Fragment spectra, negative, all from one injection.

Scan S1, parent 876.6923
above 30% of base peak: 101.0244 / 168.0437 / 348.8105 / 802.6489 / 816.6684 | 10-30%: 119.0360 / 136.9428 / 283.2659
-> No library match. No formula scored well. The spectrum may be mixed. Retention 1045 s. CE 30.

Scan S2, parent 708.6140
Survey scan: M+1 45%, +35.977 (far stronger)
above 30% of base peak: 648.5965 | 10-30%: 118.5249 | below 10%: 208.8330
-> Ion formula C43H82NO6-; adduct and structure open. This scan alone may not settle the call. Retention 1047 s. CE 30.

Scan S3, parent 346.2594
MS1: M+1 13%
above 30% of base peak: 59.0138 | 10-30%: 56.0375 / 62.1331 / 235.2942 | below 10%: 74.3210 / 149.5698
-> Ion formula C18H36NO5-; adduct and structure open. Confidence 0.97. Retention 1047 s. CE 30.
Fragment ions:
  59.0138 C2H3O2-

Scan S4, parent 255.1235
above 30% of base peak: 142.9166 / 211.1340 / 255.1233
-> Tentative composition C13H19O5-. This scan alone may not settle the call. The spectrum may be mixed. Retention 1048 s. CE 30.

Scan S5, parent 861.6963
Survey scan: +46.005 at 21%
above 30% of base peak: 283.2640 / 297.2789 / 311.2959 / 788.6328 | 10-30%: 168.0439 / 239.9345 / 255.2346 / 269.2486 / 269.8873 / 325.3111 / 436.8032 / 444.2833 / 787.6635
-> Probably SM 41:1;O2, C46H93N2O6P, as [M+CH3COO]-. The selected precursor is its M+2 isotope peak. Confidence 0.79. Retention 1048 s. CE 30.

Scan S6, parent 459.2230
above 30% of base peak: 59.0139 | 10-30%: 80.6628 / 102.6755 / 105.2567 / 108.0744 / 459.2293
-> Tentative composition C22H35O10-. Another ion of the same compound would help confirm this. The spectrum may be mixed. Retention 1049 s. CE 30.

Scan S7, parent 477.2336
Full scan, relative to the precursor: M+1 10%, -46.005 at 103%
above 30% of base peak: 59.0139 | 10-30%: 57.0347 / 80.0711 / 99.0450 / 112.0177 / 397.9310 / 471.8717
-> Ion formula C22H37O11-; adduct and structure open. This scan alone may not settle the call. Confidence 0.94. Retention 1049 s. CE 30.
Fragment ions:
  57.0347 C3H5O-
  59.0139 C2H3O2-
  99.0450 C5H7O2-

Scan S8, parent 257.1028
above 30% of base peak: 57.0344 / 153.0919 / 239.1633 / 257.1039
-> Tentative composition C12H17O6-. Confidence 0.90. The spectrum may be mixed. Retention 1049 s. CE 30.
Fragment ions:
  57.0344 C3H5O-
  153.0919 C9H13O2-
  257.1039 C12H17O6- precursor
Chance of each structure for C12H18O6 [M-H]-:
  COC(=O)C(C(=O)O)C1CCOC2(CCOC2)C1 9%
  2,7-diacetyloctanedioic acid, CC(=O)C(CCCCC(C(C)=O)C(=O)O)C(=O)O 4%
  2,6-diacetyl-3-methylheptanedioic acid, CC(=O)C(CCC(C)C(C(C)=O)C(=O)O)C(=O)O 4%
  none of these 83%

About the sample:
Source: Caenorhabditis elegans
Mass spectrometer: Thermo Orbitrap ID-X Tribrid
Preparation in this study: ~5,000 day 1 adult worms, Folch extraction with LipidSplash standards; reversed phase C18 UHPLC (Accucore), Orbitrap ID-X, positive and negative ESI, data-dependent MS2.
Method: negative mode lipidomics, C18
Time: day 1 adult
Material: whole worms (day 1 adults)
Genotype: wild type
Medium: NGM plates with OP50, 51 mM NaCl
Project: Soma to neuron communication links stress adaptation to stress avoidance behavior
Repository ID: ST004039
